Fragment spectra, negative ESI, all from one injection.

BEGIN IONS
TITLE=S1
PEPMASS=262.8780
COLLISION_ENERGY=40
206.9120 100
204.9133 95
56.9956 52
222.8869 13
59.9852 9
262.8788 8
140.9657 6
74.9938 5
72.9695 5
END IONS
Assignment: Reads as inorganic or metal-containing ion. (p = 0.80). It comes off at 16.6 min.

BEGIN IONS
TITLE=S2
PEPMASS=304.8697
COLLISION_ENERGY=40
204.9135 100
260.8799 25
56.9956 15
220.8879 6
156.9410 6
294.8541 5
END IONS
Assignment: Reads as inorganic or metal-containing ion. (p = 0.80). It comes off at 16.6 min.

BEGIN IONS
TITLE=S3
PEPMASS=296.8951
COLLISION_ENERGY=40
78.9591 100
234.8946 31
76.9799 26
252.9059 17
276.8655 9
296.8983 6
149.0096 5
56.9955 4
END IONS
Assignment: Reads as inorganic or metal-containing ion. (p = 0.80). It comes off at 16.6 min.

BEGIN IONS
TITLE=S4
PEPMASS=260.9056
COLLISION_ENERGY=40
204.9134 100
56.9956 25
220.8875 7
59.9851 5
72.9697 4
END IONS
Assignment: Reads as inorganic or metal-containing ion. (p = 0.80) The spectrum may be mixed. It comes off at 16.6 min.

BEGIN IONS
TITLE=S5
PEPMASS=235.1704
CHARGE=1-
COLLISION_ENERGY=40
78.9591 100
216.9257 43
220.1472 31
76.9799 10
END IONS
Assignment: The ion is C15H23O2-. Much of the strong signal is not assigned to this ion. The spectrum may be mixed. It comes off at 16.6 min.

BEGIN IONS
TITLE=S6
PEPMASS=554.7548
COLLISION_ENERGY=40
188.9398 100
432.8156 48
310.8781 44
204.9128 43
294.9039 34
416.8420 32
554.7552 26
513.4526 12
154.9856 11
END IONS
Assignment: Reads as inorganic or metal-containing ion. (p = 0.80). It comes off at 16.6 min.

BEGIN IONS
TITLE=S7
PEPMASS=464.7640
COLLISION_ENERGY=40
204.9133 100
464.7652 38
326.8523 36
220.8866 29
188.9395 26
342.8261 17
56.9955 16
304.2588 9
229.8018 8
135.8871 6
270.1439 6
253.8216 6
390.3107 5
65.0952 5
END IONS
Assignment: Reads as inorganic or metal-containing ion. (p = 0.80). It comes off at 16.6 min.

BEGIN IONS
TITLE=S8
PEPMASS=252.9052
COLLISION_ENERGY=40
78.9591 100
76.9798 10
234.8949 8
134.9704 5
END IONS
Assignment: Reads as inorganic or metal-containing ion. (p = 0.65). It comes off at 16.6 min.

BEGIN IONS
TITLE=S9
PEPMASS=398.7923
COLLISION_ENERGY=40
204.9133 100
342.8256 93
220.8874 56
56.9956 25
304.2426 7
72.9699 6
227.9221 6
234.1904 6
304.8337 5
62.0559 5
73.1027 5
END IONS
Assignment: Reads as inorganic or metal-containing ion. (p = 0.80). It comes off at 16.6 min.

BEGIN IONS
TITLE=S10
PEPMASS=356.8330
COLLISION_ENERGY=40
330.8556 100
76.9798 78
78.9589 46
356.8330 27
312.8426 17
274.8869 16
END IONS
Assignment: Reads as inorganic or metal-containing ion. (p = 0.80). It comes off at 16.6 min.

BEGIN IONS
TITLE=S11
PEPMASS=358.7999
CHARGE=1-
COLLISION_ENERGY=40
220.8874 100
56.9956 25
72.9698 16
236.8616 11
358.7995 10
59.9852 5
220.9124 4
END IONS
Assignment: Reads as inorganic or metal-containing ion. (p = 0.80). It comes off at 16.6 min.

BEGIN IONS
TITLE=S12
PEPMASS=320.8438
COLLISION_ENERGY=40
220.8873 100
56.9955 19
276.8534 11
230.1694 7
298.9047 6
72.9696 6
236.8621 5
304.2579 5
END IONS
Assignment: Reads as inorganic or metal-containing ion. (p = 0.80). It comes off at 16.6 min.

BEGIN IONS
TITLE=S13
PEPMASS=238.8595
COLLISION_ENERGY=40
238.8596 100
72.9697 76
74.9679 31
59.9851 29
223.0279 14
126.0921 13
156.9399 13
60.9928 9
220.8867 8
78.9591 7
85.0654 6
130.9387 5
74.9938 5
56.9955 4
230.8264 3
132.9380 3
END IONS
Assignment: Reads as inorganic or metal-containing ion. (p = 0.80). It comes off at 16.6 min.

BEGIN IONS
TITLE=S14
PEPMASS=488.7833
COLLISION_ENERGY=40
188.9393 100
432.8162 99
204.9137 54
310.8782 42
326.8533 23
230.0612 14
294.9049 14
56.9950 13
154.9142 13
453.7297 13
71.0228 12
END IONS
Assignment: Reads as inorganic or metal-containing ion. (p = 0.80). It comes off at 16.6 min.

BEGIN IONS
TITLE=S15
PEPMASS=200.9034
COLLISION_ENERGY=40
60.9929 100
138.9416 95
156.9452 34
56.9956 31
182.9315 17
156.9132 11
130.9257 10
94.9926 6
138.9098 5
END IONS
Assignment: Reads as inorganic or metal-containing ion. (p = 0.80) The spectrum may be mixed. It comes off at 16.6 min.

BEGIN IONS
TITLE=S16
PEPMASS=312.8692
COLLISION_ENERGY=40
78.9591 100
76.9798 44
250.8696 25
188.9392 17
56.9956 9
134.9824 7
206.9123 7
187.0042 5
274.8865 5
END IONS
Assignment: Reads as inorganic or metal-containing ion. (p = 0.80). It comes off at 16.7 min.

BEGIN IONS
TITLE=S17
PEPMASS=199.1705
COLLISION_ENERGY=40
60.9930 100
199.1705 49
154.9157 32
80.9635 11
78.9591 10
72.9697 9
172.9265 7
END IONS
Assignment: Ion formula probably C12H23O2-. Much of the strong signal is not assigned to this ion. The spectrum may be mixed. It comes off at 16.7 min.

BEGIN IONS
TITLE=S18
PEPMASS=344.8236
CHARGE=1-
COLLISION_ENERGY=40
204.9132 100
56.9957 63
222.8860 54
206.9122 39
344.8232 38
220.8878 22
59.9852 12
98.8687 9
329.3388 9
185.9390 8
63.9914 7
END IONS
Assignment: Reads as inorganic or metal-containing ion. (p = 0.65). It comes off at 16.7 min.

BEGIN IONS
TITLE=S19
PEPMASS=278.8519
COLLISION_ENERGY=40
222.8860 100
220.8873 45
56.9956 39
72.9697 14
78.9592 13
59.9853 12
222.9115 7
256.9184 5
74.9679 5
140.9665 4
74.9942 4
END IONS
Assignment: Reads as inorganic or metal-containing ion. (p = 0.80). It comes off at 16.7 min.

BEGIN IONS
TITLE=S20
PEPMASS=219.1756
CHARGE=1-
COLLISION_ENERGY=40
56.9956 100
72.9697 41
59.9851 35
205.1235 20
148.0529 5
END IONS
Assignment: Ion formula probably C15H23O-. A better scan would help confirm this. Much of the strong signal is not assigned to this ion. It comes off at 16.7 min.

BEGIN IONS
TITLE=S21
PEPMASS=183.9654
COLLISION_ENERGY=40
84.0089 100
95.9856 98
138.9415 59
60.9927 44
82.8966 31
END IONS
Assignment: Reads as inorganic or metal-containing ion. (p = 0.80). It comes off at 16.7 min.

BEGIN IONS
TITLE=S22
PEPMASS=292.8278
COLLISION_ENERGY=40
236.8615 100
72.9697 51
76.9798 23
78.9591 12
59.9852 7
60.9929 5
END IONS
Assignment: Reads as inorganic or metal-containing ion. (p = 0.80). It comes off at 16.7 min.

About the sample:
Instrument: Thermo Q Exactive HF-X Orbitrap
Study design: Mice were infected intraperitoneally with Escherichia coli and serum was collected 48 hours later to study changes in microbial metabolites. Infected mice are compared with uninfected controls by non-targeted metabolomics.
Run type: pooled QC
Method: negative ion data-dependent MS/MS
Run details: chromatography: HILIC; SeQuant ZIC- pHILIC (150 x 2.1mm,5um); material: Blood (serum)
Project: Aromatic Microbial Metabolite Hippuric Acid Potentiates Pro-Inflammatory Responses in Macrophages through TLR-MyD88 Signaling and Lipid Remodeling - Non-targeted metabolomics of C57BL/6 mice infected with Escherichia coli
